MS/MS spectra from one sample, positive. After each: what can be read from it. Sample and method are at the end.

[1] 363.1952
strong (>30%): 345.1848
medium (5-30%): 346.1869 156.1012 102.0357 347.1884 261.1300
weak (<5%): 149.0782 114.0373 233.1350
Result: Losses from the precursor: H2O to 345.1848. Tentative formulas, best first: C16H31N2O5S+, score 0.25. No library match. RT = 11.9 min

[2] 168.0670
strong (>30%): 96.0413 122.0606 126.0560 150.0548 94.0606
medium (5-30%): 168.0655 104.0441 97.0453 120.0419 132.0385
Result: Best ion formula, uncertain: C8H10NO3+. RT = 12.0 min.
Fragment ions: 122.0606: C7H8NO+ (CH2O2 lost); 126.0560: C6H8NO2+ (C2H2O lost); 150.0548: C8H8NO2+ (H2O lost); 168.0655: C8H10NO3+ precursor

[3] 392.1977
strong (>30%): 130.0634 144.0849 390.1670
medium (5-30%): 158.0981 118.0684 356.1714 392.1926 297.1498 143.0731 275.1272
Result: Losses from the precursor: 2 H2O to 356.1714. No confident formula. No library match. RT = 12.2 min

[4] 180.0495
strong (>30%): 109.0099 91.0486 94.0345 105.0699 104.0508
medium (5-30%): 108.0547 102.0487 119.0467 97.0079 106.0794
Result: No confident formula. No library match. RT = 12.4 min

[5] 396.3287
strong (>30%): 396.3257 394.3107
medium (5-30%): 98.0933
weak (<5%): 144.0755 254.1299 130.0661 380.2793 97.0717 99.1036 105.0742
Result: Composition C27H42NO+; not identified further. This scan alone may not settle the call. RT = 12.8 min

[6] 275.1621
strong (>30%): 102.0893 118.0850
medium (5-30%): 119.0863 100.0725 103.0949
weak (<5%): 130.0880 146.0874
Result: C12H23N2O5+; most likely C12H22N2O5 as [M+H]+. No structure assigned. RT = 12.9 min.
Fragment ions: 102.0893: C5H12NO+; 118.0850: C5H12NO2+

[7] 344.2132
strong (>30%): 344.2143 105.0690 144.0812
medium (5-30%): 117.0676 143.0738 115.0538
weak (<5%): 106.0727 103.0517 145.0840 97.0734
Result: Best ion formula, uncertain: C23H26N3+. RT = 13.0 min.
Possible structures for C23H26N3 [M]+ (probability): Cc1c(C)[n+](CCc2c[nH]c3ccccc23)cn1CCc1ccccc1 0.13; not listed 0.87
Fragment ions: 105.0690: C8H9+; 115.0538: C9H7+; 117.0676: C9H9+; 144.0812: C10H10N+; 344.2143: C23H26N3+ precursor

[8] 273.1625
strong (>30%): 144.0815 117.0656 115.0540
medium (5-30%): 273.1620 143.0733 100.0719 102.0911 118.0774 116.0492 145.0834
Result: C16H21N2O2+; most likely C16H20N2O2 as [M+H]+. No structure assigned. RT = 13.5 min.
Fragment ions: 102.0911: C5H12NO+; 115.0540: C9H7+; 116.0492: C8H6N+; 117.0656: C4H9N2O2+; 144.0815: C10H10N+

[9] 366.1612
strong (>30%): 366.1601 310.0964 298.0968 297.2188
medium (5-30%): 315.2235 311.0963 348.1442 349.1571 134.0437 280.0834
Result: Losses from the precursor: C4H8 to 310.0964, C5H8 to 298.0968. No confident formula. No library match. RT = 14.1 min

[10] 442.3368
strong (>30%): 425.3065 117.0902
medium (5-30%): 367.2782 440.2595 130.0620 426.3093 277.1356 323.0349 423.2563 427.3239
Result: Losses from the precursor: NH3 to 425.3065. No confident formula. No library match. RT = 14.3 min

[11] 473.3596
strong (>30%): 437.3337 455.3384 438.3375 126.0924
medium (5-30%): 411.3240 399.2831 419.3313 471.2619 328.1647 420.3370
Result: Losses from the precursor: 2 H2O to 437.3337. Fragments with one fitting formula: 126.0924 C7H12NO+. No confident formula. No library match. RT = 14.6 min

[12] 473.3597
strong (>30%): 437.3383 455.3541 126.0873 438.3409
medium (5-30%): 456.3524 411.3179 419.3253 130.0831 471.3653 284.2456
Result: Best ion formula, uncertain: C30H49O4+. RT = 14.7 min.
Fragment ions: 419.3253: C30H43O+ (3 H2O lost); 437.3383: C30H45O2+ (2 H2O lost); 455.3541: C30H47O3+ (H2O lost)

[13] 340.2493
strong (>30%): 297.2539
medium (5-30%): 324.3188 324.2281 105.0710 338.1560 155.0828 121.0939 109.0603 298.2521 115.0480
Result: Best ion formula, uncertain: C19H34NO4+. Much of the strong signal is not assigned to this ion. RT = 14.8 min

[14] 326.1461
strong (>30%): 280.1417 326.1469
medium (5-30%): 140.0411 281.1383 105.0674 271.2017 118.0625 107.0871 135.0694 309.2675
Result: Losses from the precursor: CH2O2 to 280.1417. No confident formula. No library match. RT = 15.4 min

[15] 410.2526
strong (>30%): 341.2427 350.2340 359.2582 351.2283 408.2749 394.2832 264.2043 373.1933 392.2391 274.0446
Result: Losses from the precursor: H2O to 392.2391. No confident formula. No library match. RT = 15.6 min

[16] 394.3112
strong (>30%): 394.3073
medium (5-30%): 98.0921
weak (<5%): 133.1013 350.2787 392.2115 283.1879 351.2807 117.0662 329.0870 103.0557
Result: Best ion formula, uncertain: C27H40NO+. This scan alone may not settle the call. RT = 15.8 min

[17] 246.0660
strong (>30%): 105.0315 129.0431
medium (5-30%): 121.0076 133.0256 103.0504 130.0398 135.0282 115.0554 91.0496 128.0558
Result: No confident formula. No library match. RT = 16.0 min

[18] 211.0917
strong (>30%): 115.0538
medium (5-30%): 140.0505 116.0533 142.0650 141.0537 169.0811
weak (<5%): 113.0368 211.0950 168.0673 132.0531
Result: Tentative formulas, best first: C10H15N2OS+, score 0.31. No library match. RT = 16.2 min

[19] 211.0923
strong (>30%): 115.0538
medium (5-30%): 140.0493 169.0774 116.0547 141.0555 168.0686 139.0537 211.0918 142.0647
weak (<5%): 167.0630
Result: Tentative formulas, best first: C10H15N2OS+, score 0.46. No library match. RT = 16.3 min

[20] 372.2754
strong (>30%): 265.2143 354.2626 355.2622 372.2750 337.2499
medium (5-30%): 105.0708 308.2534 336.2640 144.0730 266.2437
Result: Best ion formula, uncertain: C20H38NO5+. RT = 17.6 min

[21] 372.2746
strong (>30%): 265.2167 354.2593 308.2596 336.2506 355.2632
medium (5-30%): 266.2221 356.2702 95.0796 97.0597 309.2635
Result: C20H38NO5+; most likely C20H37NO5 as [M+H]+. No structure assigned. RT = 17.6 min.
Fragment ions: 265.2167: C17H29O2+; 308.2596: C19H34NO2+ (CH2O2 + H2O lost); 336.2506: C20H34NO3+ (2 H2O lost); 354.2593: C20H36NO4+ (H2O lost)

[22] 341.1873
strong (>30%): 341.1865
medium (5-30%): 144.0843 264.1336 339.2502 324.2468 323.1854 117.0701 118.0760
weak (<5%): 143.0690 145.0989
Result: Best ion formula, uncertain: C20H25N2O3+. RT = 17.9 min

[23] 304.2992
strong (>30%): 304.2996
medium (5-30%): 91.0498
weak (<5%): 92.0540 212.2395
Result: Composition C21H38N+; not identified further. RT = 18.6 min

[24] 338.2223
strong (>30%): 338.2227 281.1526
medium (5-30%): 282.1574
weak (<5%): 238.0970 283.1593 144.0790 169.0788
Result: Tentative formulas, best first: C21H28N3O+, score 0.81. The first would be C21H27N3O as [M+H]+. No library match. RT = 18.7 min

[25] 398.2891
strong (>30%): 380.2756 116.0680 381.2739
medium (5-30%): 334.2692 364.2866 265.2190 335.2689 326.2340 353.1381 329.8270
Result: Losses from the precursor: H2O to 380.2756, CH2O2 + H2O to 334.2692. No confident formula. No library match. RT = 18.8 min

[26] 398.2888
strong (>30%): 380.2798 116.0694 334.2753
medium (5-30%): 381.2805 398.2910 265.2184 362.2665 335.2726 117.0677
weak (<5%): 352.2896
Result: Fragments with one fitting formula: 116.0694 C5H10NO2+. No confident formula. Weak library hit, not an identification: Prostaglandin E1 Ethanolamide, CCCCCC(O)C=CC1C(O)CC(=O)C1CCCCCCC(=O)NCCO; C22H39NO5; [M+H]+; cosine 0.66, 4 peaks. RT = 18.9 min

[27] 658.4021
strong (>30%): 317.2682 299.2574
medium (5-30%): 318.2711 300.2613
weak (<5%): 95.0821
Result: Best ion formula, uncertain: C30H60NO14+. RT = 19.5 min.
Fragment ions: 299.2574: C18H35O3+; 317.2682: C18H37O4+

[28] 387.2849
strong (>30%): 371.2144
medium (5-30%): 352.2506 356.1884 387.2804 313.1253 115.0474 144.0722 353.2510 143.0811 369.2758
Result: No confident formula. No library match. RT = 19.8 min

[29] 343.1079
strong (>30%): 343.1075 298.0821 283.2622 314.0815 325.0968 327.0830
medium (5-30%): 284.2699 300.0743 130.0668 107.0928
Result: Losses from the precursor: H2O to 325.0968, CH3NO to 298.0821. No confident formula. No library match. RT = 20.3 min

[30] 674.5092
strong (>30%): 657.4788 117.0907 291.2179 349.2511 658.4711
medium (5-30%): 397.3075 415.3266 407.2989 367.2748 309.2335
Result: Losses from the precursor: NH3 to 657.4788. Tentative formulas, best first: C37H73NO7P+, score 0.39; C39H68N3O6+, score 0.16. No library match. RT = 20.3 min

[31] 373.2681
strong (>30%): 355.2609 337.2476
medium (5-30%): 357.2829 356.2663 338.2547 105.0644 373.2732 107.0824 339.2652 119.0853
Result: [M+H]+ of C19H36N2O5, probably Lipoxamycin, CC(C)CCCC(=O)CCCCCCC(=O)CCN(O)C(=O)C(N)CO. RT = 20.5 min.
Possible structures for C19H36N2O5 [M+H]+ (probability): Lipoxamycin, CC(C)CCCC(=O)CCCCCCC(=O)CCN(O)C(=O)C(N)CO 0.72; not listed 0.28
Fragment ions: 105.0644: C3H9N2O2+; 107.0824: C3H11N2O2+; 119.0853: C9H11+; 337.2476: C19H33N2O3+ (2 H2O lost); 355.2609: C19H35N2O4+ (H2O lost)

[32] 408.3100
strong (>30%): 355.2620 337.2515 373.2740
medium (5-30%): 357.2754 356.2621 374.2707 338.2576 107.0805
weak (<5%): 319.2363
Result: C24H42NO4+; most likely C24H38O4 as [M+NH4]+. No structure assigned. RT = 20.5 min.
Possible structures for C24H38O4 [M+NH4]+ (probability): 3a,7k-chenodeoxy-cholic-acid, CC(CCC(=O)O)C1CCC2C3C(=O)CC4CC(O)CCC4(C)C3CCC12C 0.30; 12alpha-hydroxy-3-oxo-5beta-cholan-24-oate, CC(CCC(=O)O)C1CCC2C3CCC4CC(=O)CCC4(C)C3CC(O)C12C 0.17; CC(CCC(=O)O)C1CCC2C3CC(=O)C4CC(O)CCC4(C)C3CCC12C 0.05; not listed 0.48
Fragment ions: 337.2515: C24H33O+ (H9NO3 lost); 355.2620: C24H35O2+ (2 H2O + NH3 lost); 373.2740: C24H37O3+ (H2O + NH3 lost); 374.2707: C23H36NO3+ (CH6O lost)

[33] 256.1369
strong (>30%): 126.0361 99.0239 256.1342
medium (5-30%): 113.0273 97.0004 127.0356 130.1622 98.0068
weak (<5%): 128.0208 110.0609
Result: Tentative formulas, best first: C13H22NO2S+, score 0.52. The first would be C13H21NO2S as [M+H]+. Assuming C13H22NO2S+: fragment formulas: 126.0361 C6H8NS+, 98.0068 C4H4NS+. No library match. RT = 20.6 min

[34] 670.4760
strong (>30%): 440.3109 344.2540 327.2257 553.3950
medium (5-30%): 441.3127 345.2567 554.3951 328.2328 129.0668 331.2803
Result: No confident formula. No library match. RT = 21.1 min

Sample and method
Species: Bacillus
Acquired on: micrOTOF-Q II
Run details: material: bacterial culture extract; setting: marine, Antarctica; insecticidal activity class: C; extract: ethyl acetate; method: C18 reverse phase, ESI positive, micrOTOF-Q II; medium: A1 liquid medium
Title: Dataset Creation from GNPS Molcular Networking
